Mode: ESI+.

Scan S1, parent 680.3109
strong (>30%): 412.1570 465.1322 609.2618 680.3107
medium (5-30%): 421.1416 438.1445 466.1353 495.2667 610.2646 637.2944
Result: No confident formula. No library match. RT = 11.1 min

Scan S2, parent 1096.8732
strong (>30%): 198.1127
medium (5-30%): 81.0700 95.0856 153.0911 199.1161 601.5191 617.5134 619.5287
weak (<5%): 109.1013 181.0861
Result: By mass alone: 153.0911 C9H13O2+, 95.0856 C7H11+, 81.0700 C6H9+. No confident formula. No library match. RT = 11.1 min

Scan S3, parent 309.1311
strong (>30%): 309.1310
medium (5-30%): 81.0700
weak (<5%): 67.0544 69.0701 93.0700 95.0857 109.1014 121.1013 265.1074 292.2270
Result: Likely formula C14H22O6 ([M+Na]+, ion C14H22NaO6+). RT = 11.1 min.
Peaks:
  67.0544 C5H7+
  69.0701 C5H9+
  81.0700 C6H9+
  93.0700 C7H9+
  95.0857 C7H11+
  109.1014 C8H13+
  309.1310 precursor

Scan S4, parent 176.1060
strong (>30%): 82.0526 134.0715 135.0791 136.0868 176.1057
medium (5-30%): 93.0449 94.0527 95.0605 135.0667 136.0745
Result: By mass alone: 136.0868 C7H10N3+, 135.0667 C6H7N4+, 134.0715 C7H8N3+. No confident formula. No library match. RT = 11.1 min

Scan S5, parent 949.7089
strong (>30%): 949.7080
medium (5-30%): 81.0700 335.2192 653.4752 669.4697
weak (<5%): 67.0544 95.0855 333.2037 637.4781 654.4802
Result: By mass alone: 95.0855 C7H11+, 81.0700 C6H9+, 67.0544 C5H7+. No confident formula. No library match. RT = 11.1 min

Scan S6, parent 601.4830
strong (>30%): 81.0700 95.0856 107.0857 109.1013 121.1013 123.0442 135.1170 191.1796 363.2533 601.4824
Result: Ion formula probably C38H65O5+. RT = 11.2 min.
Peaks:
  81.0700 C6H9+
  95.0856 C7H11+
  107.0857 C8H11+
  109.1013 C8H13+
  123.0442 C7H7O2+
  135.1170 C10H15+
  191.1796 C14H23+
  363.2533 C22H35O4+
  601.4824 precursor

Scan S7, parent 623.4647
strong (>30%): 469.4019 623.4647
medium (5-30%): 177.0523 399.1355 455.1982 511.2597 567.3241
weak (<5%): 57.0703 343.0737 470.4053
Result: Ion formula probably C38H64NaO5+. This ion alone may not settle the call. RT = 11.2 min.
Peaks:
  57.0703 C4H9+
  177.0523 C8H10NaO3+
  469.4019 C30H54NaO2+
  623.4647 precursor

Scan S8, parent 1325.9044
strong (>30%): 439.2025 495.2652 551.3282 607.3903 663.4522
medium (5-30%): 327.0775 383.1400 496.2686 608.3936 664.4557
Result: Ion formula probably C84H127O8P2+. This ion alone may not settle the call. RT = 11.2 min

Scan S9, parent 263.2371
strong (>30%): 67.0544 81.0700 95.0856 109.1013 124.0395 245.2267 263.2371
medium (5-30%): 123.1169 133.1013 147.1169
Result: Composition C18H31O+; not identified further. RT = 11.2 min.
Peaks:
  67.0544 C5H7+
  81.0700 C6H9+
  95.0856 C7H11+
  109.1013 C8H13+
  123.1169 C9H15+
  133.1013 C10H13+
  147.1169 C11H15+
  245.2267 C18H29+ (loss of H2O)
  263.2371 precursor

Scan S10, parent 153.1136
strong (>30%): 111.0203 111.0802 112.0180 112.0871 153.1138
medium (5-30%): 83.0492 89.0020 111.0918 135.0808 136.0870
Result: Composition C7H13N4+; not identified further. RT = 11.3 min

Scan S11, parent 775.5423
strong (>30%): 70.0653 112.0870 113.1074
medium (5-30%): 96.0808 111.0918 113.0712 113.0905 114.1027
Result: By mass alone: 114.1027 C5H12N3+, 113.1074 C6H13N2+, 113.0712 C5H9N2O+, 112.0870 C5H10N3+, 111.0918 C6H11N2+, 96.0808 C6H10N+, 70.0653 C4H8N+. Possible markers: 70.0653 (proline immonium). No confident formula. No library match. RT = 11.3 min

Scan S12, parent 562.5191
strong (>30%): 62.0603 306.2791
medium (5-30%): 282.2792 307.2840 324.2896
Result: Likely formula C36H67NO3 ([M+H]+, ion C36H68NO3+). Likely class: Fatty Acyls. RT = 11.3 min.
Possible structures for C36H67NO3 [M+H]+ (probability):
  CCCCCC=CCC=CCCCCCCCC(=O)NCCOC(=O)CCCCCCCCCCCCCCC (in silico): 0.15
  N-hexadecanoyl-N-(2-hydroxyethyl)octadeca-9,12-dienamide, CCCCCC=CCC=CCCCCCCCC(=O)N(CCO)C(=O)CCCCCCCCCCCCCCC: 0.07
  2-(hexadecanoylamino)ethyl (9Z,12Z)-octadeca-9,12-dienoate, CCCCCC=CCC=CCCCCCCCC(=O)OCCNC(=O)CCCCCCCCCCCCCCC: 0.06
  none of these: 0.72
Peaks:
  62.0603 C2H8NO+
  282.2792 C18H36NO+
  306.2791 C20H36NO+
  324.2896 C20H38NO2+

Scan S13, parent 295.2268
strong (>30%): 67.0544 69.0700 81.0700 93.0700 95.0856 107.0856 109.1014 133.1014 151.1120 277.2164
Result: Tentatively the lipid FA 18:3;O (C18H30O3, [M+H]+). RT = 11.3 min.
Peaks:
  67.0544 C5H7+
  69.0700 C5H9+
  81.0700 C6H9+
  93.0700 C7H9+
  95.0856 C7H11+
  107.0856 C8H11+
  109.1014 C8H13+
  133.1014 C10H13+
  151.1120 C10H15O+
  277.2164 C18H29O2+ (loss of H2O)

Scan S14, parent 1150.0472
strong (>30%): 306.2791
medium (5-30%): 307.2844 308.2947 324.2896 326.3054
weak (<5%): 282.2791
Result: Tentatively the lipid Cer 36:2;O2 (C36H69NO3, [2M+Na]+). This ion alone may not settle the call. RT = 11.3 min.
Peaks:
  282.2791 C18H36NO+
  306.2791 C20H36NO+
  308.2947 C20H38NO+
  324.2896 C20H38NO2+
  326.3054 C20H40NO2+

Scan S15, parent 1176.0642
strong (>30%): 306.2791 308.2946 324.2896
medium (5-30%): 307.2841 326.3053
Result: Ion formula probably C76H139N2O6+. RT = 11.3 min.
Possible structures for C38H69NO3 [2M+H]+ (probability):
  CCCCCC=CCC=CCCCCCCCC(=O)NCCOC(=O)CCCCCCCC=CCCCCCCCC (in silico): 0.18
  none of these: 0.82
Peaks:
  306.2791 C20H36NO+
  308.2946 C20H38NO+
  324.2896 C20H38NO2+
  326.3053 C20H40NO2+

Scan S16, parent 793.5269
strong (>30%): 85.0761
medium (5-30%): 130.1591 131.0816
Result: By mass alone: 131.0816 C5H11N2O2+, 130.1591 C8H20N+, 85.0761 C4H9N2+. No confident formula. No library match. RT = 11.4 min

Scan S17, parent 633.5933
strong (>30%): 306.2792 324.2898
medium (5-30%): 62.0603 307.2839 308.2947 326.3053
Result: Ion formula probably C40H77N2O3+. This ion alone may not settle the call. RT = 11.4 min.
Peaks:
  62.0603 C2H8NO+
  306.2792 C20H36NO+
  308.2947 C20H38NO+
  324.2898 C20H38NO2+
  326.3053 C20H40NO2+

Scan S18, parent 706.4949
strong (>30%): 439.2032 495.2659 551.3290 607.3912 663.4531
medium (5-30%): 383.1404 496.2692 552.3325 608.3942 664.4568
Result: Formula candidates: C46H64N3O3+ (70% of fragment height). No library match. RT = 11.4 min

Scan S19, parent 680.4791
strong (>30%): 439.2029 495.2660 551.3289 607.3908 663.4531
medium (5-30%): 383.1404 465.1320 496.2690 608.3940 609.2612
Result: [M+NH4]+ of C42H63O4P, probably Tris(2,4-di-tert-butylphenyl)phosphate, CC(C)(C)c1ccc(OP(=O)(Oc2ccc(C(C)(C)C)cc2C(C)(C)C)Oc2ccc(C(C)(C)C)cc2C(C)(C)C)c(C(C)(C)C)c1. RT = 11.4 min.
Possible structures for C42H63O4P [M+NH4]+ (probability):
  Tris(2,4-di-tert-butylphenyl)phosphate, CC(C)(C)c1ccc(OP(=O)(Oc2ccc(C(C)(C)C)cc2C(C)(C)C)Oc2ccc(C(C)(C)C)cc2C(C)(C)C)c(C(C)(C)C)c1: 0.86
  none of these: 0.14
Peaks:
  383.1404 C22H24O4P+
  439.2029 C26H32O4P+
  495.2660 C30H40O4P+
  551.3289 C34H48O4P+
  607.3908 C38H56O4P+ (loss of C4H11N)
  663.4531 C42H64O4P+ (loss of NH3)

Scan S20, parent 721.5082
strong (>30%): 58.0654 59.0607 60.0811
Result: By mass alone: 60.0811 C3H10N+, 59.0607 C2H7N2+, 58.0654 C3H8N+. No confident formula. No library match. RT = 11.4 min

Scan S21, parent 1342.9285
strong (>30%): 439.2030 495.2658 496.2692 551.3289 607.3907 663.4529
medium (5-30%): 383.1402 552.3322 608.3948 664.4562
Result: Ion formula probably C84H130NO8P2+. This ion alone may not settle the call. Much of the strong signal is not assigned to this ion. RT = 11.4 min

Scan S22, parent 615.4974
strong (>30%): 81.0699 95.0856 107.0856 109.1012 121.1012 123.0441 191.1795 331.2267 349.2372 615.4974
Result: Likely formula C39H66O5 ([M+H]+, ion C39H67O5+). This scan alone may not settle the call. RT = 11.4 min.
Peaks:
  81.0699 C6H9+
  95.0856 C7H11+
  107.0856 C8H11+
  109.1012 C8H13+
  123.0441 C7H7O2+
  191.1795 C14H23+
  331.2267 C21H31O3+
  349.2372 C21H33O4+
  615.4974 precursor

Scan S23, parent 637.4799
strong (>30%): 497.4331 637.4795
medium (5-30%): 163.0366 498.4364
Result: Ion formula probably C39H66NaO5+. RT = 11.4 min.
Peaks:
  163.0366 C7H8NaO3+
  497.4331 C32H58NaO2+
  637.4795 precursor

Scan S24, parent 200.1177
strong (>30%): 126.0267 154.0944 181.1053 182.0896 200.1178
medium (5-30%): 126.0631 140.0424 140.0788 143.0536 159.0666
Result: No confident formula. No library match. RT = 11.4 min

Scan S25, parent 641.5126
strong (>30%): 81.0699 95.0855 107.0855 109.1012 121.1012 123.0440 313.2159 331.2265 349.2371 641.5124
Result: By mass alone: 123.0440 C7H7O2+, 109.1012 C8H13+, 107.0855 C8H11+, 95.0855 C7H11+, 81.0699 C6H9+. No confident formula. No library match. RT = 11.4 min

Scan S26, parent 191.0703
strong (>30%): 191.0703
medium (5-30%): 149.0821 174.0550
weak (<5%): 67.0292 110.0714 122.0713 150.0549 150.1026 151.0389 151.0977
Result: Composition C11H11O3+; not identified further. This ion alone may not settle the call. RT = 11.5 min

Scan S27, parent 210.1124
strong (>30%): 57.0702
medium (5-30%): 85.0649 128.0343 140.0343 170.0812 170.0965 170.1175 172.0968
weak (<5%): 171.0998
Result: Ion formula probably C11H16NO3+. RT = 11.5 min.
Peaks:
  57.0702 C4H9+
  85.0649 C5H9O+
  128.0343 C5H6NO3+ (loss of C6H10)
  140.0343 C6H6NO3+ (loss of C5H10)
  170.0812 C8H12NO3+ (loss of C3H4)
  172.0968 C8H14NO3+ (loss of C3H2)

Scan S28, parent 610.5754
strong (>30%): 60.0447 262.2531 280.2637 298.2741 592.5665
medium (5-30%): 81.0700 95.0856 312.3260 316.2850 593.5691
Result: Tentatively the lipid Cer 38:1;O3 (C38H75NO4, [M+H]+). RT = 11.5 min.
Peaks:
  60.0447 C2H6NO+
  81.0700 C6H9+
  95.0856 C7H11+
  262.2531 C18H32N+
  280.2637 C18H34NO+
  298.2741 C18H36NO2+
  312.3260 C20H42NO+
  316.2850 C18H38NO3+
  592.5665 C38H74NO3+ (loss of H2O)

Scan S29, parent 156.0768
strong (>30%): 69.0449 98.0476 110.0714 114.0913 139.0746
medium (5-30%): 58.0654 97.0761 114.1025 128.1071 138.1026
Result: Tentatively histidine, NC(Cc1c[nH]cn1)C(=O)O (C6H9N3O2, [M+H]+). RT = 11.5 min.
Possible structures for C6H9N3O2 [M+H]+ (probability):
  histidine, NC(Cc1c[nH]cn1)C(=O)O: 0.58
  none of these: 0.42
Peaks:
  58.0654 C3H8N+ (loss of C3H2N2O2)
  69.0449 C3H5N2+ (loss of C3H5NO2)
  97.0761 C5H9N2+ (loss of CHNO2)
  110.0714 C5H8N3+ (loss of CH2O2)
  139.0746 C6H9N3O+•

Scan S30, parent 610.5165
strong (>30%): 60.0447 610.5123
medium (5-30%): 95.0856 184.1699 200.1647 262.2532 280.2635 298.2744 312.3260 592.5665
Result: By mass alone: 95.0856 C7H11+, 60.0447 C2H6NO+. No confident formula. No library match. RT = 11.5 min

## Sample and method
Organism: Alternaria
Instrument: Q Exactive
Preparation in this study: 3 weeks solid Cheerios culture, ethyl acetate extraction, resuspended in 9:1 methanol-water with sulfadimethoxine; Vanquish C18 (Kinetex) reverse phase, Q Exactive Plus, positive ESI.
Extract: ethyl acetate
Time: 3 weeks
Material: fungal culture extract
Method: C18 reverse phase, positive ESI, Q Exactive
Data set: Chemical and Genetic Fungal Diversity
Repository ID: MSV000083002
